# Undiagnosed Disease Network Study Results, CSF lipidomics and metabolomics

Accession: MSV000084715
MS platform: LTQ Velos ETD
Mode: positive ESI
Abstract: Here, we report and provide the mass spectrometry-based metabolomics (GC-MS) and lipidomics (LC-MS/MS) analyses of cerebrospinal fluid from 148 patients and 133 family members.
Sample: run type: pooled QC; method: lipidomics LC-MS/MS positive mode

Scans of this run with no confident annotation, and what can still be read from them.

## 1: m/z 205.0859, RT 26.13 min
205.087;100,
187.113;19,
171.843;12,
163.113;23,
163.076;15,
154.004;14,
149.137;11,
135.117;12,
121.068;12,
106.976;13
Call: Tentative composition C12H13O3+. A better scan would help confirm this.

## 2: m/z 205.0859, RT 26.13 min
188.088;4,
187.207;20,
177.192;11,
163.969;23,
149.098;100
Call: Tentative composition C12H13O3+. A better scan would help confirm this. Some main peaks are unassigned, so the spectrum may be mixed.

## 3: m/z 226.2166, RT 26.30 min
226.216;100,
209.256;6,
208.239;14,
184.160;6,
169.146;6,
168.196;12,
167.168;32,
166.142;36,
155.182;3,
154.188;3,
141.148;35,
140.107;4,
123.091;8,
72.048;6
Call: Tentative composition C14H28NO+. A better scan would help confirm this.

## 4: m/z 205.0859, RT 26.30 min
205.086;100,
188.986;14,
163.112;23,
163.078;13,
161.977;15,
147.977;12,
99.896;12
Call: Ion formula C12H13O3+; adduct and structure open. A better scan would help confirm this.

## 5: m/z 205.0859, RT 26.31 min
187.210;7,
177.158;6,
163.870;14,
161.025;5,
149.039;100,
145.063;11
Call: Tentative composition C12H13O3+.

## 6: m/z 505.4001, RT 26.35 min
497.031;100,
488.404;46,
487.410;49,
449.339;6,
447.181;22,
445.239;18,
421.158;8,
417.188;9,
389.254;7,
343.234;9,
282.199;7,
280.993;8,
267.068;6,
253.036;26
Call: Tentative composition C30H53N2O4+. A better scan would help confirm this.

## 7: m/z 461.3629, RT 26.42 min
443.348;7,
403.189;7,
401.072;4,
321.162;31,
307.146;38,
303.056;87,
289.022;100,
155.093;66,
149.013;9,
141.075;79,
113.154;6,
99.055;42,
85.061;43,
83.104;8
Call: Tentative composition C29H49O4+. A better scan would help confirm this. Some main peaks are unassigned, so the spectrum may be mixed.

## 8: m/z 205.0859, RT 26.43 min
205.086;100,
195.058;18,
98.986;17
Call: Tentative composition C12H13O3+. A better scan would help confirm this.

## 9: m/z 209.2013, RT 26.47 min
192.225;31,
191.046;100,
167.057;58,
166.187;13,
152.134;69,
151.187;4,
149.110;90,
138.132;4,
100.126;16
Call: Ion formula C13H25N2+; adduct and structure open. A better scan would help confirm this.

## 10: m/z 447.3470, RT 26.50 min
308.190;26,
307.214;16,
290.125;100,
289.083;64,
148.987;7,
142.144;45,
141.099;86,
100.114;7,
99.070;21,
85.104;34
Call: Tentative composition C28H47O4+. A better scan would help confirm this. Some main peaks are unassigned, so the spectrum may be mixed.

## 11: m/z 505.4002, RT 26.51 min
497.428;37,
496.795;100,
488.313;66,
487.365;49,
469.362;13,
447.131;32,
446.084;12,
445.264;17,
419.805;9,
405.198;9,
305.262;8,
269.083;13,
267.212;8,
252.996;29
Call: Tentative composition C30H53N2O4+. A better scan would help confirm this.

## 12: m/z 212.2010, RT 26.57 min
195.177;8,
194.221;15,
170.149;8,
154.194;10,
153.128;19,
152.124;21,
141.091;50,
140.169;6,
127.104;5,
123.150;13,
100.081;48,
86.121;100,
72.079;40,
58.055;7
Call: Tentative composition C13H26NO+. Some main peaks are unassigned, so the spectrum may be mixed.

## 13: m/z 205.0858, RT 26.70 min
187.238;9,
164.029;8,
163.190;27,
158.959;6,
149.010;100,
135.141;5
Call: Ion formula C12H13O3+; adduct and structure open. A better scan would help confirm this. Some main peaks are unassigned, so the spectrum may be mixed.

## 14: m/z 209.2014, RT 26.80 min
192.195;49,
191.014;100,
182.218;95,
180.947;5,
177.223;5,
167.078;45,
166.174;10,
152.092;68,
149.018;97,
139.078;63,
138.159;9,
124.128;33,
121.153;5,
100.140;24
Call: Ion formula C13H25N2+; adduct and structure open. A better scan would help confirm this.

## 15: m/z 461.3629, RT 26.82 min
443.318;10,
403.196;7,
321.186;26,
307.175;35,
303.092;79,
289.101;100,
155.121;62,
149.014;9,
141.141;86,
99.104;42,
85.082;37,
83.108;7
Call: Tentative composition C29H49O4+. A better scan would help confirm this. Some main peaks are unassigned, so the spectrum may be mixed.

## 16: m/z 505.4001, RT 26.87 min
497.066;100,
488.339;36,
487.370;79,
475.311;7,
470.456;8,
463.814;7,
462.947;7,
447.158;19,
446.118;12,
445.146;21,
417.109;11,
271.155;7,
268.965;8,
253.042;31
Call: Tentative composition C30H53N2O4+. A better scan would help confirm this.

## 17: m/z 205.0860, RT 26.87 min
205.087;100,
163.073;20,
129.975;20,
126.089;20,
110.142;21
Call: Tentative composition C12H13O3+. A better scan would help confirm this.

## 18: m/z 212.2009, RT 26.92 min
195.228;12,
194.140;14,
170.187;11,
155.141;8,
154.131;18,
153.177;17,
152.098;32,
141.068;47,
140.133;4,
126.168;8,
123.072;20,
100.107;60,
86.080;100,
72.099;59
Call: Tentative composition C13H26NO+. Some main peaks are unassigned, so the spectrum may be mixed.

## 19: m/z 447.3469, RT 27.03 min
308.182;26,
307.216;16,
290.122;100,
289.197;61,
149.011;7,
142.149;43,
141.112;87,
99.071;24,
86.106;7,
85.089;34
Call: Tentative composition C28H47O4+. A better scan would help confirm this. Some main peaks are unassigned, so the spectrum may be mixed.

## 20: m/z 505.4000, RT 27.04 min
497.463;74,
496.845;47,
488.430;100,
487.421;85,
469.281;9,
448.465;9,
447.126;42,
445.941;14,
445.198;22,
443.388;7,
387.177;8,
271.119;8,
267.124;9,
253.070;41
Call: Tentative composition C30H53N2O4+. A better scan would help confirm this. Some main peaks are unassigned, so the spectrum may be mixed.

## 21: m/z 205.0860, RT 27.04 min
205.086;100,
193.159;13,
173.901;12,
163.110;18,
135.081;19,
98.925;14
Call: Tentative composition C12H13O3+.

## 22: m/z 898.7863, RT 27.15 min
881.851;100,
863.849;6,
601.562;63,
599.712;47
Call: Tentative composition C57H104NO6+.

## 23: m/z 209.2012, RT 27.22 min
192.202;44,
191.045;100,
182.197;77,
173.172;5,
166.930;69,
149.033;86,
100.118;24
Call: Ion formula C13H25N2+; adduct and structure open. A better scan would help confirm this.

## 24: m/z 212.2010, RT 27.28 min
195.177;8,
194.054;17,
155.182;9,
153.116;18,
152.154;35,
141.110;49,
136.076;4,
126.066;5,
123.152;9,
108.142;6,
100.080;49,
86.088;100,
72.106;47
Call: Tentative composition C13H26NO+. A better scan would help confirm this. Some main peaks are unassigned, so the spectrum may be mixed.

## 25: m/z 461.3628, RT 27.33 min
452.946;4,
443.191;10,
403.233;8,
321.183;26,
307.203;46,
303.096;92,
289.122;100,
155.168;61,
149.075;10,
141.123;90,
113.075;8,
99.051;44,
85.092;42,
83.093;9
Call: Ion formula C29H49O4+; adduct and structure open. A better scan would help confirm this. Some main peaks are unassigned, so the spectrum may be mixed.

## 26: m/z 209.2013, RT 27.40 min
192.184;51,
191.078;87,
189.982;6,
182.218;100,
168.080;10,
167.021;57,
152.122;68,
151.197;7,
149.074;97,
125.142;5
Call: Ion formula C13H25N2+; adduct and structure open. A better scan would help confirm this. Some main peaks are unassigned, so the spectrum may be mixed.

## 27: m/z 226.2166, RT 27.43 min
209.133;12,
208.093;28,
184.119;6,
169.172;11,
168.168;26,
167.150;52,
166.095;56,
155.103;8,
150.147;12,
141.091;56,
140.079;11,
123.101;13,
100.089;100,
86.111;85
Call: Tentative composition C14H28NO+.

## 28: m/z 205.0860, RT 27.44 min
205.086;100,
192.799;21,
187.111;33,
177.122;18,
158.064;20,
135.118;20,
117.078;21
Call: Tentative composition C12H13O3+. A better scan would help confirm this.

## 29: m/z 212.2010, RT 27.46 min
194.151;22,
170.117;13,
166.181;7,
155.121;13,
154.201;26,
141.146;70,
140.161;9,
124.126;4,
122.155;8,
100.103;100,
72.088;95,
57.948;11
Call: Tentative composition C13H26NO+. Some main peaks are unassigned, so the spectrum may be mixed.
